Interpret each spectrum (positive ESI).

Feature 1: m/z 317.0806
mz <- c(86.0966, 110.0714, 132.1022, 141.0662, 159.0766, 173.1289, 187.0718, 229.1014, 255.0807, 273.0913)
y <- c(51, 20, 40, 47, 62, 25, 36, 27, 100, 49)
annotation <- c("C5H12N+", NA, "C6H14NO2+", "C6H9N2O2+", "C6H11N2O3+", NA, "C7H11N2O4+", "C10H17N2O2S+ (loss of C2O4)", "C11H15N2O3S+ (loss of CH2O3)", "C11H17N2O4S+ (loss of CO2)")
Result: Ion formula probably C12H17N2O6S+. Another ion of the same compound would help confirm this. Estimated probability 0.58. It comes off at 53 s.

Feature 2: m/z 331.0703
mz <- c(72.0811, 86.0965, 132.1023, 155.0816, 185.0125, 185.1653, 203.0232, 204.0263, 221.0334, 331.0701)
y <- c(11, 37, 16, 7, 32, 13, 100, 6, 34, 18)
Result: Neutral losses: C6H10O4 to 185.0125. Fragments with one fitting formula: 155.0816 C7H11N2O2+, 86.0965 C5H12N+, 72.0811 C4H10N+. It comes off at 53 s.

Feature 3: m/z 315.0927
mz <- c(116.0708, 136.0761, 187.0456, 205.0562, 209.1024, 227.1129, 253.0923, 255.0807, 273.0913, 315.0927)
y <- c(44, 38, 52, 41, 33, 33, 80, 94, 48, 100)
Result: Fragments with one fitting formula: 136.0761 C8H10NO+, 116.0708 C5H10NO2+. It comes off at 53 s.

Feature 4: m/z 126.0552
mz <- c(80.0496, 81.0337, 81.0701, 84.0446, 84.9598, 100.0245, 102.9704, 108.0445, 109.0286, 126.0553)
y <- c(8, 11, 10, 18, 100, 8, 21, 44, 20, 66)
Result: Likely formula C6H7NO2 ([M+H]+, ion C6H8NO2+). It comes off at 54 s.

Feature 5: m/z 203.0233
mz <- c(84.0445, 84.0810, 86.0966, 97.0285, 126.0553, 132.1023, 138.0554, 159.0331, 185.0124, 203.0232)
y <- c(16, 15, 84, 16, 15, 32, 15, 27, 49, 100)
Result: Neutral losses: H2O to 185.0124, CO2 to 159.0331. Fragments with one fitting formula: 138.0554 C7H8NO2+, 126.0553 C6H8NO2+, 97.0285 C5H5O2+, 84.0445 C4H6NO+. It comes off at 55 s.

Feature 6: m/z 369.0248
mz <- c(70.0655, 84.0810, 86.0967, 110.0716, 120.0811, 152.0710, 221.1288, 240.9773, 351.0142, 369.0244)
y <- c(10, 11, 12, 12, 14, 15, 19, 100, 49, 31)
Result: Candidate ion formulas, none certain: C15H15BrFN2O3+, score 0.57. The first would be C15H14BrFN2O3 as [M+H]+. Assuming C15H15BrFN2O3+: main product ions: 351.0142 C15H13BrFN2O2+, 240.9773 C9H7BrFN2+, 152.0710 C8H10NO2+, 120.0811 C8H10N+, 86.0967 C5H12N+, 84.0810 C5H10N+, 70.0655 C4H8N+. Neutral losses: H2O to 351.0142. It comes off at 56 s.

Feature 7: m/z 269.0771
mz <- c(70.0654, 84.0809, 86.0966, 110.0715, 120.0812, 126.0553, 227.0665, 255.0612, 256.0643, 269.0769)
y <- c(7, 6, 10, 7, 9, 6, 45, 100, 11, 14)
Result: Candidate ion formulas, none certain: C11H13N2O6+, score 0.56. The first would be C11H12N2O6 as [M+H]+. Assuming C11H13N2O6+: fragment formulas: 255.0612 C10H11N2O6+, 227.0665 C9H11N2O5+, 126.0553 C6H8NO2+, 120.0812 C8H10N+, 84.0809 C5H10N+, 70.0654 C4H8N+. Neutral losses: C2H2O to 227.0665. It comes off at 68 s.

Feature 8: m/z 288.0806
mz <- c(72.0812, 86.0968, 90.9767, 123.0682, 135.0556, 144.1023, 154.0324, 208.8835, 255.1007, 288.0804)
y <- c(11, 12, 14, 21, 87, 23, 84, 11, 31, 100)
annotation <- c(NA, NA, NA, "C7H9NO+•", "C7H7N2O+", NA, "C7H8NOS+", NA, "C14H13N3O2+•", "C14H14N3O2S+ (precursor)")
Result: [M+H]+ of C14H13N3O2S; a weak lead is Cc1c(CSc2nc3ccc(O)cc3[nH]2)[nH]ccc1=O or something close to it. Likely class: Benzimidazoles. Estimated probability 0.51. It comes off at 82 s.
Possible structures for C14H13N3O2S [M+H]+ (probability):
Cc1c(CSc2nc3ccc(O)cc3[nH]2)[nH]ccc1=O 43%
Cc1c(O)ccnc1CSc1nc2c(O)cccc2[nH]1 (in silico) 7%
not listed 50%

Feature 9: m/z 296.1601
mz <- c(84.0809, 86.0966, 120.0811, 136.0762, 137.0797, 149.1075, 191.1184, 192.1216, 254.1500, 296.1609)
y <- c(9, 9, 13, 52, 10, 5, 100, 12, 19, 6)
annotation <- c("C5H10N+", "C5H12N+", "C8H10N+", "C8H10NO+", NA, "C9H13N2+", "C11H15N2O+", NA, "C12H20N3O3+ (loss of C2H2O)", "C14H22N3O4+ (precursor)")
Result: Ion formula probably C14H22N3O4+. Estimated probability 0.66. It comes off at 99 s.
Possible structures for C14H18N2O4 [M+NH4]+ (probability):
2-(2-acetamidopropanoylamino)-3-phenylpropanoic acid, CC(=O)NC(C)C(=O)NC(Cc1ccccc1)C(=O)O 15%
not listed 85%

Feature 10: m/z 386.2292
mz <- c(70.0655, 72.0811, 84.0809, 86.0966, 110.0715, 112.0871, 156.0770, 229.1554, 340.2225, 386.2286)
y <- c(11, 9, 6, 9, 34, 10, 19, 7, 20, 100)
annotation <- c("C4H8N+", "C4H10N+", "C5H10N+", "C5H12N+", "C5H8N3+", "C5H10N3+", "C6H10N3O2+", "C11H21N2O3+", NA, "C18H32N3O6+ (precursor)")
Result: Ion formula probably C18H32N3O6+. Estimated probability 0.74. It comes off at 108 s.

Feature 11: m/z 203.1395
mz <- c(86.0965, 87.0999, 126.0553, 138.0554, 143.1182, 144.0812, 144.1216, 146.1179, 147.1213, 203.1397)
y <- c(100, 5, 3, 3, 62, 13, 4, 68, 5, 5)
annotation <- c("C5H12N+", NA, NA, NA, "C7H15N2O+ (loss of C2H4O2)", NA, NA, "C7H16NO2+ (loss of C2H3NO)", NA, "C9H19N2O3+ (precursor)")
Result: [M+H]+ of C9H18N2O3; a weak lead is methyl (2S)-2-[(2-aminoacetyl)amino]-4-methylpentanoate, COC(=O)C(CC(C)C)NC(=O)CN or something close to it. Estimated probability 0.63. It comes off at 117 s.
Possible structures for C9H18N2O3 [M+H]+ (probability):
methyl (2S)-2-[(2-aminoacetyl)amino]-4-methylpentanoate, COC(=O)C(CC(C)C)NC(=O)CN 63%
methyl (2S,3S)-2-[(2-aminoacetyl)amino]-3-methylpentanoate, CCC(C)C(NC(=O)CN)C(=O)OC 3%
not listed 34%

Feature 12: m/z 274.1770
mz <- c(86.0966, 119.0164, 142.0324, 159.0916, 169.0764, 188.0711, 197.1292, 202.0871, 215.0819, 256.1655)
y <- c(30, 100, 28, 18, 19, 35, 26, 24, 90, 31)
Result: Composition C12H24N3O4+; not identified further. A better scan would help confirm this. Much of the strong signal is not assigned to this ion. It comes off at 117 s.

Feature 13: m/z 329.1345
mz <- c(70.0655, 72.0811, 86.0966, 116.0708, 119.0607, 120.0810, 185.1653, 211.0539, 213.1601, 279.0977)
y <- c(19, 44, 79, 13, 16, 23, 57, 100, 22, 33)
annotation <- c("C4H8N+", "C4H10N+", "C5H12N+", "C5H10NO2+", "C7H7N2+", "C8H10N+", NA, NA, "C11H21N2O2+", "C13H15N2O5+ (loss of CH6O2)")
Result: Likely formula C14H20N2O7 ([M+H]+, ion C14H21N2O7+). A better scan would help confirm this. Estimated probability 0.90. It comes off at 133 s.
Possible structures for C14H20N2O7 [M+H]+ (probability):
COC1=C(NC(C(=O)O)C(C)O)C=C(CO)CC1=NCC(=O)O (in silico) 9%
CC=C(NC1=C(OC)C(=NCC(=O)O)CC(O)(CO)C1)C(=O)O 7%
not listed 84%

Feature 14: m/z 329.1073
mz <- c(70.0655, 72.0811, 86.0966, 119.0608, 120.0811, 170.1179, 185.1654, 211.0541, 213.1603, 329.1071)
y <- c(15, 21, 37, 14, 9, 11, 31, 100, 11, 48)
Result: Fragments with one fitting formula: 120.0811 C8H10N+, 119.0608 C7H7N2+, 86.0966 C5H12N+, 72.0811 C4H10N+, 70.0655 C4H8N+. It comes off at 135 s.

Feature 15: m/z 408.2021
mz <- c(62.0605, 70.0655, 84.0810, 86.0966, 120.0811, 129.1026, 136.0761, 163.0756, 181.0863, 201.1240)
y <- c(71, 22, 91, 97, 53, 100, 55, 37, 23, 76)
annotation <- c("C2H8NO+", "C4H8N+", "C5H10N+", "C5H12N+", "C8H10N+", NA, "C8H10NO+", "C10H11O2+", "C10H13O3+", NA)
Result: Likely formula C21H29NO7 ([M+H]+, ion C21H30NO7+). Estimated probability 0.85. It comes off at 138 s.

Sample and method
Source: Homo sapiens
Acquired on: Q Exactive
Preparation in this study: Fecal samples analysed by untargeted LC-MS on a Q Exactive.
Material: feces
Clinical group: inflammatory bowel disease
Project: IBD Stool Samples Metabolomics
MassIVE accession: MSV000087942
